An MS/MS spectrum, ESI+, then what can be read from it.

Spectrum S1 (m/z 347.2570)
151.039 ... 100% "C8H7O3+"
347.255 ... 71% "precursor"
161.057 ... 52%
329.252 ... 32%
133.028 ... 28% "C8H5O2+"
107.047 ... 24% "C7H7O+"
147.081 ... 12% "C10H11O+"
345.220 ... 10%
152.040 ... 9%
161.096 ... 8% "C11H13O+"
277.189 ... 8%
287.230 ... 7%
325.097 ... 7%
141.129 ... 6%
Annotation: C22H35O3+; most likely C22H34O3 as [M+H]+. No structure assigned. A better scan would help confirm this. tR 4.6 min.
Structure candidates for C22H34O3 [M+H]+, most likely first: Ginkgolic acid, CCCCCCC=CCCCCCCCc1cccc(O)c1C(=O)O (0.16); 2-hydroxy-6-pentadec-2-enylbenzoic acid, CCCCCCCCCCCCC=CCc1cccc(O)c1C(=O)O (0.04); 6-((Z)-pentadec-10-en-1-yl)salicylic acid, CCCCC=CCCCCCCCCCc1cccc(O)c1C(=O)O (0.03); other (0.77)

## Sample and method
Organism: Homo sapiens
MS platform: maXis
Project: DrugMetabolism
Accession: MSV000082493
